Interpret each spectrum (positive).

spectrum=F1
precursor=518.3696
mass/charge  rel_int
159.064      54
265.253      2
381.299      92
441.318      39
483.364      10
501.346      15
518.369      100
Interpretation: [M+NH4]+ of C27H48O8; a weak lead is 2,3-diacetyloxypropyl 12-acetyloxyoctadecanoate, CCCCCCC(CCCCCCCCCCC(=O)OCC(COC(C)=O)OC(C)=O)OC(C)=O or something close to it. RT = 184 s.
Chance of each structure for C27H48O8 [M+NH4]+: 39% 2,3-diacetyloxypropyl 12-acetyloxyoctadecanoate, CCCCCCC(CCCCCCCCCCC(=O)OCC(COC(C)=O)OC(C)=O)OC(C)=O; 7% 1,3-diacetyloxypropan-2-yl 12-acetyloxyoctadecanoate, CCCCCCC(CCCCCCCCCCC(=O)OC(COC(C)=O)COC(C)=O)OC(C)=O; 4% 2,3-diacetyloxypropyl 10-acetyloxyoctadecanoate, CCCCCCCCC(CCCCCCCCC(=O)OCC(COC(C)=O)OC(C)=O)OC(C)=O; 50% none of these
Annotated peaks: 518.369 C27H52NO8+ (precursor); 501.346 C27H49O8+ loss of NH3; 441.318 C25H45O6+ loss of C2H7NO2; 381.299 C23H41O4+; 159.064 C7H11O4+

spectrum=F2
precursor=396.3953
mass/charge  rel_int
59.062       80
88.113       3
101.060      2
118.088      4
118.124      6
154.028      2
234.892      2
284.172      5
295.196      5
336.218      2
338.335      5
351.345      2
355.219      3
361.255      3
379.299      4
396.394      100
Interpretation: Ion formula probably C24H50N3O+. Another ion of the same compound would help confirm this. RT = 273 s.
Annotated peaks: 396.394 C24H50N3O+ (precursor); 118.124 C6H16NO+; 59.062 C2H7N2+

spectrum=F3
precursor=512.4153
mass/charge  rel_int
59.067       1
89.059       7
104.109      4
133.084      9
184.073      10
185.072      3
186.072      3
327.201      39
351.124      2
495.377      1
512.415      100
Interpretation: C26H58NO8+; most likely C26H54O8 as [M+NH4]+. No structure assigned. RT = 144 s.
Chance of each structure for C26H54O8 [M+NH4]+: 36% Dodecylheptaglycol, CCCCCCCCCCCCOCCOCCOCCOCCOCCOCCOCCO; 4% CCCCCCCC(CCCC)OCCOCCOCCOCCOCCOCCOCCO; 4% CCCCCCCCCCC(C)OCCOCCOCCOCCOCCOCCOCCO (in silico); 56% none of these
Annotated peaks: 512.415 C26H58NO8+ (precursor); 327.201 C14H31O8+; 133.084 C6H13O3+; 89.059 C4H9O2+

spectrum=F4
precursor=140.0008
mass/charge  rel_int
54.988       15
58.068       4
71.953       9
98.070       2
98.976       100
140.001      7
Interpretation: Reads as inorganic or metal-containing ion. RT = 156 s

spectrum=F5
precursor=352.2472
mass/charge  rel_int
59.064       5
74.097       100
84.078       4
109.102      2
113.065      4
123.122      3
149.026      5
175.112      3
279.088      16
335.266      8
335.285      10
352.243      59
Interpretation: By mass alone: 74.097 C4H12N+. Formula candidates: C20H34NO4+ 0.33. RT = 132 s

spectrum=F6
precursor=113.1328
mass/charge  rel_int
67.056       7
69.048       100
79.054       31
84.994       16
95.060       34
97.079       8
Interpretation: Ion formula probably C8H17+. RT = 230 s

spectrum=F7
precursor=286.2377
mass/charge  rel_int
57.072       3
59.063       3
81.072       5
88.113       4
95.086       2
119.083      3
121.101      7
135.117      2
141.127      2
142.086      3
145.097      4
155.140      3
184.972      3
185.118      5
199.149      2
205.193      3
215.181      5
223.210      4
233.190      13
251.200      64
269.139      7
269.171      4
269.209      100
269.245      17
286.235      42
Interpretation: Ion formula probably C16H32NO3+. RT = 149 s.
Annotated peaks: 286.235 C16H32NO3+ (precursor); 269.209 C16H29O3+ loss of NH3; 251.200 C16H27O2+ loss of H2O + NH3; 233.190 C16H25O+ loss of 2 H2O + NH3; 215.181 C16H23+ loss of H9NO3; 185.118 C10H17O3+; 121.101 C9H13+; 88.113 C5H14N+

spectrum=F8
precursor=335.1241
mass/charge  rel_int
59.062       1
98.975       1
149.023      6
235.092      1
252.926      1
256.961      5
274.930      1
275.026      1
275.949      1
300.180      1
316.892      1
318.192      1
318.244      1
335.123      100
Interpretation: Ion formula C19H20NaO4+; adduct and structure open. Another ion of the same compound would help confirm this. RT = 161 s

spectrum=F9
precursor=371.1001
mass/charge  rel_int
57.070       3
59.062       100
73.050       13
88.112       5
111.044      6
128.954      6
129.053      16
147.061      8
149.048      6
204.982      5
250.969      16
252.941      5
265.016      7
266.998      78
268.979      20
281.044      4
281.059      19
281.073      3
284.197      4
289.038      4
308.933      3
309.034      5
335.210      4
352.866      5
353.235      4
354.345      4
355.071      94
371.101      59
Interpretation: Reads as siloxane background ion. RT = 179 s

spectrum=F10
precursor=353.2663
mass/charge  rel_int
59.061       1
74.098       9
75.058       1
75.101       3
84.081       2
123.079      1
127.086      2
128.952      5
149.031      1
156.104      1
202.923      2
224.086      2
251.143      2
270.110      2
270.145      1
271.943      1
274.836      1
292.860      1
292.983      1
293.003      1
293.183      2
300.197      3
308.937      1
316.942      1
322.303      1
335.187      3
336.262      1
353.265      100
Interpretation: By mass alone: 84.081 C5H10N+, 74.098 C4H12N+, 59.061 C2H7N2+. Often a marker: 84.081 (lysine or pipecolate immonium); isomers are possible. RT = 167 s

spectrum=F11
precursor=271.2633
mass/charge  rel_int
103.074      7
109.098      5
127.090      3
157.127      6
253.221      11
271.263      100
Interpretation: C17H35O2+; most likely C17H34O2 as [M+H]+. No structure assigned. RT = 193 s

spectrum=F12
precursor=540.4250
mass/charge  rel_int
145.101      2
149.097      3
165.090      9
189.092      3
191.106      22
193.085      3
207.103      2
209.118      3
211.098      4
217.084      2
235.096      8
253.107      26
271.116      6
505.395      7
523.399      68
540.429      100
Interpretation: Ion formula probably C31H58NO6+. RT = 226 s.
Annotated peaks: 540.429 C31H58NO6+ (precursor); 523.399 C31H55O6+ loss of NH3; 271.116 C13H19O6+; 253.107 C13H17O5+; 235.096 C13H15O4+; 211.098 C11H15O4+; 209.118 C12H17O3+; 191.106 C12H15O2+; 165.090 C10H13O2+

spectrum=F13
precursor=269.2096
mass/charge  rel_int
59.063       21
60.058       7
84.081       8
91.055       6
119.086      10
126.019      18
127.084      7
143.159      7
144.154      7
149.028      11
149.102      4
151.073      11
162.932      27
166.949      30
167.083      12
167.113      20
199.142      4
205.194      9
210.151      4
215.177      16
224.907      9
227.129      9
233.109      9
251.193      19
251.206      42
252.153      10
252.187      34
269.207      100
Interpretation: Precursor loses 3 H2O to 215.177, CH2O2 + H2O to 205.194. RT = 158 s

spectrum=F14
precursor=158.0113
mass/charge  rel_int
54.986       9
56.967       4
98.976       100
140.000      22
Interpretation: Reads as inorganic or metal-containing ion. RT = 142 s

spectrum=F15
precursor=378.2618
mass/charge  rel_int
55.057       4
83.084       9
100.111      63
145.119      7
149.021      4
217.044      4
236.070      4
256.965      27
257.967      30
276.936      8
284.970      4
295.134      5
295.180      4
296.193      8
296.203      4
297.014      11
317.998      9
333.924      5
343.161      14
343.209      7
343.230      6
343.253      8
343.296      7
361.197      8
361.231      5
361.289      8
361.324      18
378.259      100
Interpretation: By mass alone: 100.111 C6H14N+, 83.084 C6H11+. RT = 139 s

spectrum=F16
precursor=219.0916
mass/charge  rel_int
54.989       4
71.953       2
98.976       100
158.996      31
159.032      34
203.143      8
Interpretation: Reads as metal adduct ion. RT = 248 s

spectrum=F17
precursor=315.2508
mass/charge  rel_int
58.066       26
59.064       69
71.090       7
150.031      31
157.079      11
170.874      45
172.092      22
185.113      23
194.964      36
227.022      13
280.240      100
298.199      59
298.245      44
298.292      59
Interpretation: Ion formula probably C18H35O4+. A better scan would help confirm this. RT = 143 s

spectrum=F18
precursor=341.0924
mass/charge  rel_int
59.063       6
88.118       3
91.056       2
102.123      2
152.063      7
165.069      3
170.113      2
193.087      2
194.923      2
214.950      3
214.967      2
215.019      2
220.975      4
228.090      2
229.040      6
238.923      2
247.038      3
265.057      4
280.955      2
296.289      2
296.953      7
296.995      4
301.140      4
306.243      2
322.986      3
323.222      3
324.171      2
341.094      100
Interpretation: Ion formula probably C19H18O4P+. RT = 159 s

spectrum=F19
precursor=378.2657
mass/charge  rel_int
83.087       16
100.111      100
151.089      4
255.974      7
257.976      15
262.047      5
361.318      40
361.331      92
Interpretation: Ion formula C22H36NO4+; adduct and structure open. A better scan would help confirm this. RT = 193 s

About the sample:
Run type: standard
Method: positive mode QTOF
Material: lipid standards
Title: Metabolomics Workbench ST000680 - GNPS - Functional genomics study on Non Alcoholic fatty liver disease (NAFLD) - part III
